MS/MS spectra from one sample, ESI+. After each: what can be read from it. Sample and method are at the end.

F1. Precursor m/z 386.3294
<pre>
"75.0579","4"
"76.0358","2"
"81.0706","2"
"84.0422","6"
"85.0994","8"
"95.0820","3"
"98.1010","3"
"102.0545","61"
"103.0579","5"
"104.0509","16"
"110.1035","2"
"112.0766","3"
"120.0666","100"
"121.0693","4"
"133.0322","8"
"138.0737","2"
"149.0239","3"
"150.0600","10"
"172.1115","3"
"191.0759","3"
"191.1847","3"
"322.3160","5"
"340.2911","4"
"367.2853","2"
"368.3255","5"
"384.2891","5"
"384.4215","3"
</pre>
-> The ion is C22H44NO4+. This scan alone may not settle the call. Estimated probability 0.93. RT = 7.0 min.
Assigned peaks: 102.0545 = C4H8NO2+ | 104.0509 = C7H6N+ | 120.0666 = C4H10NO3+ | 322.3160 = C21H40NO+ (CH2O2 + H2O lost)

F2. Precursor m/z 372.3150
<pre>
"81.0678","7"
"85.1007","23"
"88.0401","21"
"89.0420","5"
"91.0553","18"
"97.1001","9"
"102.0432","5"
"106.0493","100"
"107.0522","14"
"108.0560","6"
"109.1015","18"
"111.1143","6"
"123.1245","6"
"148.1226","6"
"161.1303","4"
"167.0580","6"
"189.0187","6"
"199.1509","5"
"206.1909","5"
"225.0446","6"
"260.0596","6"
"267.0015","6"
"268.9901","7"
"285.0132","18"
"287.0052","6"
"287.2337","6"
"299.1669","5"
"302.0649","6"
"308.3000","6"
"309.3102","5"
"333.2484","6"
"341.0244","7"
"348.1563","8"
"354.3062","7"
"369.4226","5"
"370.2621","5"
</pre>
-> Best ion formula, uncertain: C21H42NO4+. Estimated probability 0.80. RT = 6.9 min.
Assigned peaks: 85.1007 = C6H13+ | 88.0401 = C3H6NO2+ | 91.0553 = C7H7+ | 97.1001 = C7H13+ | 106.0493 = C3H8NO3+ | 109.1015 = C8H13+ | 199.1509 = C15H19+ | 308.3000 = C20H38NO+ (CH2O2 + H2O lost) | 354.3062 = C21H40NO3+ (H2O lost)

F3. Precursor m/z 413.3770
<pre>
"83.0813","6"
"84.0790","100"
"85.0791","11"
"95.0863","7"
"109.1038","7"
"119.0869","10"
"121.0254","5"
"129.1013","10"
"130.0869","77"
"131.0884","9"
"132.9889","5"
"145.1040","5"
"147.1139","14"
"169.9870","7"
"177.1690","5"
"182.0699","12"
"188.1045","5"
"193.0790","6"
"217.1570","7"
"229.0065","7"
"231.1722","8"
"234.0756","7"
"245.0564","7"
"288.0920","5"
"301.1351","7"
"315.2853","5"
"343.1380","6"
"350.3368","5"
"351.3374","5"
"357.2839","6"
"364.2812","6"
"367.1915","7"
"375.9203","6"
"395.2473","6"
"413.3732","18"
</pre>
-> Best ion formula, uncertain: C24H49N2O3+. RT = 6.5 min

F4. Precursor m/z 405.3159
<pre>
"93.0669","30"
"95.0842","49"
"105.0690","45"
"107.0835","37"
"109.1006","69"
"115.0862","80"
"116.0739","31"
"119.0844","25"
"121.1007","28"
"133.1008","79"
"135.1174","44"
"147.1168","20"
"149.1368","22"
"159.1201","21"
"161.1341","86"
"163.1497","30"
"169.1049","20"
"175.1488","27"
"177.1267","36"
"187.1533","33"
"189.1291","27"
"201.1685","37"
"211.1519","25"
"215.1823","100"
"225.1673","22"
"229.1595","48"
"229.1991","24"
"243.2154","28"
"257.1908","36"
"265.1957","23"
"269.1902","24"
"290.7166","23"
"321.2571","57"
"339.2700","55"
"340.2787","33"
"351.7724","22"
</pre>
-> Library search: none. Formula: undetermined. Fragments with one fitting formula: 163.1497 C12H19+, 115.0862 C5H11N2O+. RT = 6.8 min

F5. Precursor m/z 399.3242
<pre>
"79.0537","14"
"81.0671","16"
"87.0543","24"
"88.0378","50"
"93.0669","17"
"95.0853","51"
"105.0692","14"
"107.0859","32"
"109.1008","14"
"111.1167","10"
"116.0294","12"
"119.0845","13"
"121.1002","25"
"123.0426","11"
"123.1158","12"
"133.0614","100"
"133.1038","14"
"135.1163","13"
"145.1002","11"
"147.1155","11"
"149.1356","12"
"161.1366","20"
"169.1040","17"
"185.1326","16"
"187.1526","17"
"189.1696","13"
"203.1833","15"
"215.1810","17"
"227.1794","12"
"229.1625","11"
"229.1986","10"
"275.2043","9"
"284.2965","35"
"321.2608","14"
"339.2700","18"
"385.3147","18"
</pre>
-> Likely 4-amino-2-(octadecanoylamino)-4-oxobutanoic acid, CCCCCCCCCCCCCCCCCC(=O)NC(CC(N)=O)C(=O)O or a close isomer (C22H42N2O4, [M+H]+). Estimated probability 0.81. RT = 6.8 min.
Assigned peaks: 79.0537 = C6H7+ | 87.0543 = C3H7N2O+ | 93.0669 = C2H9N2O2+ | 95.0853 = C7H11+ | 105.0692 = C8H9+ | 107.0859 = C8H11+ | 109.1008 = C8H13+ | 111.1167 = C8H15+ | 119.0845 = C9H11+ | 121.1002 = C9H13+ | 123.0426 = C2H7N2O4+ | 123.1158 = C9H15+ | 133.0614 = C4H9N2O3+ | 133.1038 = C10H13+ | 135.1163 = C10H15+ | 145.1002 = C11H13+ | 147.1155 = C6H15N2O2+ | 169.1040 = C13H13+ | 185.1326 = C14H17+ | 215.1810 = C16H23+ | 227.1794 = C12H23N2O2+ | 284.2965 = C18H38NO+ | 339.2700 = C19H35N2O3+ (C3H8O lost)
Structure candidates for C22H42N2O4 [M+H]+, most likely first: 0.81 4-amino-2-(octadecanoylamino)-4-oxobutanoic acid, CCCCCCCCCCCCCCCCCC(=O)NC(CC(N)=O)C(=O)O | 0.19 not listed

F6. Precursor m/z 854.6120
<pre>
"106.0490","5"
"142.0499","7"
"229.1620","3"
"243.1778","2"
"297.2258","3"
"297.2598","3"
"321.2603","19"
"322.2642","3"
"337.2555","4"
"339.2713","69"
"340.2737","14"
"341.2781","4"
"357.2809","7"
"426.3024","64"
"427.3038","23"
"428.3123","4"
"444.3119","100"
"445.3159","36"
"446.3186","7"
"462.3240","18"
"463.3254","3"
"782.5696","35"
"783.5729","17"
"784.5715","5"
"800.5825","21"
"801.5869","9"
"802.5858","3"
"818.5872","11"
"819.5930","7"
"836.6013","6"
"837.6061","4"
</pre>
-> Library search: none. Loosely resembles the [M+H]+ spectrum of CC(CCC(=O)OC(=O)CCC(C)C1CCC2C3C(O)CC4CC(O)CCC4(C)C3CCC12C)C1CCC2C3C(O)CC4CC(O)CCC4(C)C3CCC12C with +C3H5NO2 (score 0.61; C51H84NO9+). Formula: undetermined. Losses from the precursor: 2 H2O to 818.5872, 3 H2O to 800.5825. Fragments with one fitting formula: 106.0490 C3H8NO3+. RT = 7.0 min

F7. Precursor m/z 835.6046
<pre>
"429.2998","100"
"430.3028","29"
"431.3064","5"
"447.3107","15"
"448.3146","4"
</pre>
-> Best ion formula, uncertain: C50H84NaO8+. Estimated probability 0.69. RT = 6.7 min

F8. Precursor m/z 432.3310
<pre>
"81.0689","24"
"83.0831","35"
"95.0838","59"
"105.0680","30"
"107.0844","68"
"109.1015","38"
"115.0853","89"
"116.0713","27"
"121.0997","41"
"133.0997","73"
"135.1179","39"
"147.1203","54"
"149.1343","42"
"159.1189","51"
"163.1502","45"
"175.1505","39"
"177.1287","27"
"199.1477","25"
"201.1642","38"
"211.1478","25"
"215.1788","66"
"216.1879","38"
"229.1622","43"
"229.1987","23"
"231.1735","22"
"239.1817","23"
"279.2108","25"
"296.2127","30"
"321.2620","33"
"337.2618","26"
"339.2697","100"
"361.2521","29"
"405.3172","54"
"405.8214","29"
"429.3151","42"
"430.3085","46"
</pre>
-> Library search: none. Formula: undetermined. Fragments with one fitting formula: 163.1502 C12H19+, 149.1343 C11H17+, 116.0713 C5H10NO2+. RT = 6.7 min

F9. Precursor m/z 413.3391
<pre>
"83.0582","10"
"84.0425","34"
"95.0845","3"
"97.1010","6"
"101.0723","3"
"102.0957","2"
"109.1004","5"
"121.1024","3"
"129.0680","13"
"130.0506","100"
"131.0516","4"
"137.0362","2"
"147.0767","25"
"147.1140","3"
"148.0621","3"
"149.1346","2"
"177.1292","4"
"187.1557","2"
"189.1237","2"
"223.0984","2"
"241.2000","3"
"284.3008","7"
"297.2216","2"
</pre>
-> [M+H]+ of C23H44N2O4; a weak lead is N-Stearoyl glutamine, CCCCCCCCCCCCCCCCCC(=O)NC(CCC(N)=O)C(=O)O or something close to it. Estimated probability 0.55. RT = 6.8 min.
Assigned peaks: 97.1010 = C7H13+ | 109.1004 = C8H13+ | 129.0680 = C5H9N2O2+ | 130.0506 = C5H8NO3+ | 147.0767 = C5H11N2O3+
Structure candidates for C23H44N2O4 [M+H]+, most likely first: 0.55 N-Stearoyl glutamine, CCCCCCCCCCCCCCCCCC(=O)NC(CCC(N)=O)C(=O)O | 0.45 not listed

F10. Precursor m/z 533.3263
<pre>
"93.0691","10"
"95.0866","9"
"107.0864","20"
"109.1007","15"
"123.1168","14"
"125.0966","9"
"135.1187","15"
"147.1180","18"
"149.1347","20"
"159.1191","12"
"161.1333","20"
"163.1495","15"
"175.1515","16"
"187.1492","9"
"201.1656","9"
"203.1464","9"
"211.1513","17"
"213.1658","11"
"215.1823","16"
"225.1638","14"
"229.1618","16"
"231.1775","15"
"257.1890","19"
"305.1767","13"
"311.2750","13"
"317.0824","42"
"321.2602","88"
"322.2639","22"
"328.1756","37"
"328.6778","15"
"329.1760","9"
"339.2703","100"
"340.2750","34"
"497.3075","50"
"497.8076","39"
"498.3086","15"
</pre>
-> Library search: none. Formula: undetermined. Losses from the precursor: 2 H2O to 497.3075. Fragments with one fitting formula: 149.1347 C11H17+, 135.1187 C10H15+, 95.0866 C7H11+. RT = 6.6 min

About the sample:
Acquired on: maXis
Study design: Synthetic mixtures of conjugated bile acids were made by coupling bile acids with amino acids and analysed by LC-MS/MS to build reference spectra. These standards support reverse metabolomics searches of public data. There are no biological groups to compare.
Sample metadata: run type: standard; method: maXis Q-ToF LC-MS/MS; material: synthetic conjugated bile acid mixture (bile acids CA, CDCA, DCA, HDCA, UDCA, muricholic acids with amino acids)
Dataset: Synthetic Conjugated Bile Acid Mixtures qtof
Repository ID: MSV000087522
